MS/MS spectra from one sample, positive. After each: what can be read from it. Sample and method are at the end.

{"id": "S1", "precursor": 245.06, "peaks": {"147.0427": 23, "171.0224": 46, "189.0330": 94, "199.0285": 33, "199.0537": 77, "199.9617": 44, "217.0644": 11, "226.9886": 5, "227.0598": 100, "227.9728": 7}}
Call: Unassigned. Elutes at 83.5 min.

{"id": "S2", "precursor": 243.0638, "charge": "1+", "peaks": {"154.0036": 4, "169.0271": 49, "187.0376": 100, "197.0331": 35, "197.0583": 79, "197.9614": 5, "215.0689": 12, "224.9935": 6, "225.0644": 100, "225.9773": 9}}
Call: Not annotated. Elutes at 83.6 min.

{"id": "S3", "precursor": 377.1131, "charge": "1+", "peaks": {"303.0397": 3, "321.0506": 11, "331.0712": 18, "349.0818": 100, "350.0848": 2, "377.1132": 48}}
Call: No confident match or formula. Elutes at 83.7 min.

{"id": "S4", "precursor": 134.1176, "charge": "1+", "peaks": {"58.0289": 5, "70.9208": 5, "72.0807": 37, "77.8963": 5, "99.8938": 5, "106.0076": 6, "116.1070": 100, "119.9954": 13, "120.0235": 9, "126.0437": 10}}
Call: Small ions: 72.0807 C4H10N+. Elutes at 83.7 min.

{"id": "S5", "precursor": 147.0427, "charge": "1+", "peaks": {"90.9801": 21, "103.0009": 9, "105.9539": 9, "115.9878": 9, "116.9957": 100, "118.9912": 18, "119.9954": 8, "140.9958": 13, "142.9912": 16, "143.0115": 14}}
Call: Unknown. Elutes at 83.8 min.

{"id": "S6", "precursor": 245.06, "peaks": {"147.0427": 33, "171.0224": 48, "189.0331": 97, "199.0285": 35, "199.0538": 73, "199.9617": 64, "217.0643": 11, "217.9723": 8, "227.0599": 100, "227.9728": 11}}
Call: No annotation. Elutes at 84.1 min.

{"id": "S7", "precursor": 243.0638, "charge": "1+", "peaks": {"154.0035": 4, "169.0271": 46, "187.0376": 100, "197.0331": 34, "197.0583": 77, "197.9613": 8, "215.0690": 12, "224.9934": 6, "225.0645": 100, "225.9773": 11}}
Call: Not annotated. Elutes at 84.1 min.

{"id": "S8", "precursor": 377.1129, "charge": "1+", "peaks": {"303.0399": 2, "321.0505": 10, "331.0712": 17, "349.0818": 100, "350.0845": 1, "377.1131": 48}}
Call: Unassigned. Elutes at 84.2 min.

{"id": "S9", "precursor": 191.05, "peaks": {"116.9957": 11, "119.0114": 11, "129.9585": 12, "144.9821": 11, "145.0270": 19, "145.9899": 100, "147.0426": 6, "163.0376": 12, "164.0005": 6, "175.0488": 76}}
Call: Reads as calcium adduct ion (CaC5H14N3Cl+). Estimated probability 0.61. Elutes at 84.2 min.

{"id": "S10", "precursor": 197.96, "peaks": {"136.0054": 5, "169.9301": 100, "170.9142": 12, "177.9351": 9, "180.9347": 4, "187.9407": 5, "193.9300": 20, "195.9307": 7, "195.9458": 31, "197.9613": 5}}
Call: Likely inorganic or metal-containing ion. Estimated probability 0.80. Elutes at 84.2 min.

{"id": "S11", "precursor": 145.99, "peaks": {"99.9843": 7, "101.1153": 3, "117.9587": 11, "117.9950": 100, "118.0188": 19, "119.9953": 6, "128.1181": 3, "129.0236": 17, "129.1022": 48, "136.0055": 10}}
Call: Not annotated. Elutes at 84.3 min.

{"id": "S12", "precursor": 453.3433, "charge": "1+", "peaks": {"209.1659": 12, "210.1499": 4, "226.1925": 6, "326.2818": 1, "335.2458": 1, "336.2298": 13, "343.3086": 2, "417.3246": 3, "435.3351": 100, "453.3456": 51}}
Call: No annotation. Elutes at 84.4 min.

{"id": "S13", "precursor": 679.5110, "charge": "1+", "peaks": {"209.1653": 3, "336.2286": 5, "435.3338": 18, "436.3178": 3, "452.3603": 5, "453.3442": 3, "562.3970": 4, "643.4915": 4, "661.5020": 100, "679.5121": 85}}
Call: No annotation. Elutes at 84.5 min.

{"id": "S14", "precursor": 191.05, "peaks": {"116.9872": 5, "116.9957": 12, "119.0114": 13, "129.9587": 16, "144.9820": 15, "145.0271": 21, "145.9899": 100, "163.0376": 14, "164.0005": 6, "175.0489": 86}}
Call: Reads as calcium adduct ion (CaC5H14N3Cl+). Estimated probability 0.61. Elutes at 84.8 min.

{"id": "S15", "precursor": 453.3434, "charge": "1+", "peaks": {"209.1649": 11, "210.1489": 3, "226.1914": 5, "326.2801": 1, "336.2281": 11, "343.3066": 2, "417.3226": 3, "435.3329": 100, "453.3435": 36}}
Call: No confident match or formula. Elutes at 84.9 min.

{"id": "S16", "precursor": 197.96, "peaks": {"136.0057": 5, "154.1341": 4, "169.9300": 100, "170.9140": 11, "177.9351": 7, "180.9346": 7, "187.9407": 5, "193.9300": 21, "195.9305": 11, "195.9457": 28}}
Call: Likely inorganic or metal-containing ion. Estimated probability 0.80. Elutes at 85.0 min.

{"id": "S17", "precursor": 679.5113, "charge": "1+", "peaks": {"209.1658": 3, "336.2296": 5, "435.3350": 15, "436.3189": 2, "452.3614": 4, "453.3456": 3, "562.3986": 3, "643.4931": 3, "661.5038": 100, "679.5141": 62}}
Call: No confident match or formula. Elutes at 85.0 min.

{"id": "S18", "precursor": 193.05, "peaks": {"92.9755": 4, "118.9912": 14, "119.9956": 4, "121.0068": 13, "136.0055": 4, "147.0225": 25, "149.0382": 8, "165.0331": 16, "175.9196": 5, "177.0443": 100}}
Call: Likely metal adduct ion. Estimated probability 0.74. Elutes at 85.0 min.

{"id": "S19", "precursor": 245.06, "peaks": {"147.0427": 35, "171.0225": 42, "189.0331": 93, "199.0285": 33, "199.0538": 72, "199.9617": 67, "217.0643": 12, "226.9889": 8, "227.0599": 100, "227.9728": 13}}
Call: Unassigned. Elutes at 85.1 min.

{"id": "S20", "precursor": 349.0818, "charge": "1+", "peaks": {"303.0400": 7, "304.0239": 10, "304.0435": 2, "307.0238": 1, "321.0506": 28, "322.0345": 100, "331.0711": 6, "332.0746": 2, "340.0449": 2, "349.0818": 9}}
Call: Not annotated. Elutes at 85.1 min.

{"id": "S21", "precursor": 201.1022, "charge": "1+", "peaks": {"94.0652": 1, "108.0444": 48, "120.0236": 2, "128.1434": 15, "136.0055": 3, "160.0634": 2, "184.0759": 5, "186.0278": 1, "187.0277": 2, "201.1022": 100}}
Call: Unassigned. Elutes at 85.1 min.

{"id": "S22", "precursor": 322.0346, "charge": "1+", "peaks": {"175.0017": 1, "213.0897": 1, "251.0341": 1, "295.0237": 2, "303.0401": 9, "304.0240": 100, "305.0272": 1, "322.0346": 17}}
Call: No annotation. Elutes at 85.2 min.

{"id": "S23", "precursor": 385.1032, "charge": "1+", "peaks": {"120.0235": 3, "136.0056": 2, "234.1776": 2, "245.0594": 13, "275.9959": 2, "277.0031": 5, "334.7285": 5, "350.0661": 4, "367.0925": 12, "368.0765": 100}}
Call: Not annotated. Elutes at 85.2 min.

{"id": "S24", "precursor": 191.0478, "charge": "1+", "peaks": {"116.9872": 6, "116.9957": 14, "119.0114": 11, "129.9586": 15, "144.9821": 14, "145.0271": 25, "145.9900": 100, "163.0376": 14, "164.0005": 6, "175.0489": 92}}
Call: Likely metal adduct ion. Estimated probability 0.59. Elutes at 85.3 min.

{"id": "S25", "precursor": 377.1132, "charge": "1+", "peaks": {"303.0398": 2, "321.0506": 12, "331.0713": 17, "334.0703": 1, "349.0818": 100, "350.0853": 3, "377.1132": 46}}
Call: Unknown. Elutes at 85.4 min.

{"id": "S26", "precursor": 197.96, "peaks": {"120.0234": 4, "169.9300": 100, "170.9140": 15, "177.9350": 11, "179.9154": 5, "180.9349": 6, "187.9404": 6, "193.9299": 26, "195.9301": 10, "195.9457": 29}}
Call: Likely inorganic or metal-containing ion. Estimated probability 0.80. Elutes at 85.6 min.

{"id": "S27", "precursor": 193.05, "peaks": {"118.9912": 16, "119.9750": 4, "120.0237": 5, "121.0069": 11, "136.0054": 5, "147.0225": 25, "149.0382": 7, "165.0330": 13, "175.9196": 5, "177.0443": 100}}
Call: Likely metal adduct ion. Estimated probability 0.74. Elutes at 85.7 min.

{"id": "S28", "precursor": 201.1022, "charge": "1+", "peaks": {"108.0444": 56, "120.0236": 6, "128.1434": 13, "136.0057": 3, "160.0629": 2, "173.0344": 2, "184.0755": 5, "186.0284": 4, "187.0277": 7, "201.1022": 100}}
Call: Not annotated. Elutes at 85.8 min.

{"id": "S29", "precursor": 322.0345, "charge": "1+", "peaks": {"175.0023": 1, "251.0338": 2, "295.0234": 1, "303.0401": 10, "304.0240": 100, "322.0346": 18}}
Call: No confident match or formula. Elutes at 85.8 min.

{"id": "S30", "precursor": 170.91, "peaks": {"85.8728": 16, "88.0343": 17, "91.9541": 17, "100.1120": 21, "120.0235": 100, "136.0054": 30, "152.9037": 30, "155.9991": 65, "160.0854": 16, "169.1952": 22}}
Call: Unassigned. Elutes at 85.8 min.

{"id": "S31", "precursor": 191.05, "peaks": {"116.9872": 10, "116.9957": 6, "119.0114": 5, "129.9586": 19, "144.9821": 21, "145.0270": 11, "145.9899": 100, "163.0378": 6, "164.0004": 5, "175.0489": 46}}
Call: Reads as calcium adduct ion (CaC5H14N3Cl+). Estimated probability 0.61. Elutes at 85.9 min.

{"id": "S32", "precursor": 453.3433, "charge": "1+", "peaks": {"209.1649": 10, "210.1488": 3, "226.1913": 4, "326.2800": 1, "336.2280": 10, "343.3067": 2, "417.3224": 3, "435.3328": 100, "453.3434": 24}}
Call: Unknown. Elutes at 86.1 min.

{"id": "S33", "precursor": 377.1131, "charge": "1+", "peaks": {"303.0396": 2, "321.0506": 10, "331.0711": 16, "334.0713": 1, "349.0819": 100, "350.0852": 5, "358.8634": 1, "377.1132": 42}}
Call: Unknown. Elutes at 86.2 min.

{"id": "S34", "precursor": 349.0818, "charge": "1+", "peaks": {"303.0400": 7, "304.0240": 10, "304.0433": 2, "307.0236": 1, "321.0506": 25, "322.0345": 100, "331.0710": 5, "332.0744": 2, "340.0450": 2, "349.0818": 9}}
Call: Not annotated. Elutes at 86.2 min.

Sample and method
Source given for the study: environmental samples
Mass spectrometer: LTQ Orbitrap Velos Pro
Study design: Stream water from hydraulic-fracturing-impacted and unimpacted streams was amended with the biocide DBNPA and incubated in microcosms. The study looks for DBNPA degradation products and brominated by-products over time in biotic and abiotic microcosms.
Treatment: DBNPA biocide
Setting: Alex Branch stream
Material: stream water
Microcosm type: abiotic
Health: hydraulic fracturing impacted
Time: day 14
Dataset: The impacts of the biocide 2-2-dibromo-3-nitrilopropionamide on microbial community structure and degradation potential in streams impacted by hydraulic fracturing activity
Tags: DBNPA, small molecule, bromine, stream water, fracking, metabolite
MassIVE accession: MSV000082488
